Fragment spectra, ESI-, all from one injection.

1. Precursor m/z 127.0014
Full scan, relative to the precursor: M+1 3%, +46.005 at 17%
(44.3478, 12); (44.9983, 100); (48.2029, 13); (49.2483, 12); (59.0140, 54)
Probably not a sample metabolite as such: salt cluster ion, C3H4O4Na-. RT 775 s. Collision energy 77.

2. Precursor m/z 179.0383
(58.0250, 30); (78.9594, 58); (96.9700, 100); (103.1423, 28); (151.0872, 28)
Reads as inorganic or metal-containing ion. A better scan would help confirm this. The spectrum may be mixed. RT 775 s. Collision energy 77.

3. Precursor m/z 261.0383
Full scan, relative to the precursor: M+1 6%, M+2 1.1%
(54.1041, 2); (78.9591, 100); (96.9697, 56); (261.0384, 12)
Likely Sorbitol-6-phosphate, O=P(O)(O)OCC(O)C(O)C(O)C(O)CO (C6H15O9P, [M-H]-). RT 776 s. Collision energy 77.
Fragment ions: m/z 78.9591 O3P- metaphosphate; m/z 96.9697 H2O4P- dihydrogen phosphate; m/z 261.0384 C6H14O9P- precursor
Possible structures for C6H15O9P [M-H]- (probability): 0.79 Sorbitol-6-phosphate, O=P(O)(O)OCC(O)C(O)C(O)C(O)CO; 0.21 other

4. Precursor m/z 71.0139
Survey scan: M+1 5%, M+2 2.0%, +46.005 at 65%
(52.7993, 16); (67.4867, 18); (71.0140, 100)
Best ion formula, uncertain: C3H3O2-. A better scan would help confirm this. RT 776 s. Collision energy 77.

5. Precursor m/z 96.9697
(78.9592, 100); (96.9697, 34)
Ion formula CH2ClO3-; adduct and structure open. A better scan would help confirm this. RT 776 s. Collision energy 77.
Fragment ions: m/z 78.9592 CClO2- (H2O lost); m/z 96.9697 CH2ClO3- precursor
Possible structures for CH3ClO3 [M-H]- (probability): 0.22 chloromethanetriol, OC(O)(O)Cl; 0.78 other

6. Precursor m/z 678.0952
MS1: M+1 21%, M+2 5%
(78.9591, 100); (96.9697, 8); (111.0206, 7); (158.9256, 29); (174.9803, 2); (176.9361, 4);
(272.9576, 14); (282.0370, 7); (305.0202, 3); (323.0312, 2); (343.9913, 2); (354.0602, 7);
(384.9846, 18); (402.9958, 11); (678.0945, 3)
Likely UDP-N-acetylmuramic acid, CC(=O)NC1C(OP(=O)(O)OP(=O)(O)OCC2OC(n3ccc(=O)[nH]c3=O)C(O)C2O)OC(CO)C(O)C1OC(C)C(=O)O (C20H31N3O19P2, [M-H]-). RT 776 s. Collision energy 77.
Fragment ions: m/z 78.9591 O3P- metaphosphate; m/z 96.9697 H2O4P- dihydrogen phosphate; m/z 111.0206 C4H3N2O2- (piece *n1ccc(=O)[nH]c1=O); m/z 272.9576 C5H7O9P2-; m/z 282.0370 C10H8N3O7-; m/z 354.0602 C11H17NO10P- (piece *P(=O)(O)OC1OC(CO)C(O)C(OC(C)C(=O)O)C1NC(C)=O); m/z 678.0945 C20H30N3O19P2- precursor
Possible structures for C20H31N3O19P2 [M-H]- (probability): 0.71 UDP-N-acetylmuramic acid, CC(=O)NC1C(OP(=O)(O)OP(=O)(O)OCC2OC(n3ccc(=O)[nH]c3=O)C(O)C2O)OC(CO)C(O)C1OC(C)C(=O)O; 0.07 CC(=O)NC1C(OP(=O)(O)OP(=O)(O)OCC2OC(n3ccc(=O)[nH]c3=O)C(O)C2O)OC(CO)C(O)C1OC(=O)CCO; 0.22 other

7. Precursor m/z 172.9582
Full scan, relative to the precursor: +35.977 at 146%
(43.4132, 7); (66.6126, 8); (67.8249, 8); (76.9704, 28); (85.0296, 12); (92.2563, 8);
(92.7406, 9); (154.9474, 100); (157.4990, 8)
Reads as inorganic or metal-containing ion. RT 777 s. Collision energy 77.

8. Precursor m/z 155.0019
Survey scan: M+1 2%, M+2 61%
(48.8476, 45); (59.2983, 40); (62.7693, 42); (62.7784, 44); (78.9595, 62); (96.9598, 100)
Likely formula C3H8O5S ([M-H]-, ion C3H7O5S-). Much of the strong signal is not assigned to this ion. RT 777 s. Collision energy 77.

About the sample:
Sample origin: Escherichia coli
MS platform: Thermo Orbitrap Exploris 240
Material: bacterial cell pellet
Strain: clinical isolate
Time: 2 h
Dose: 4x MIC
Data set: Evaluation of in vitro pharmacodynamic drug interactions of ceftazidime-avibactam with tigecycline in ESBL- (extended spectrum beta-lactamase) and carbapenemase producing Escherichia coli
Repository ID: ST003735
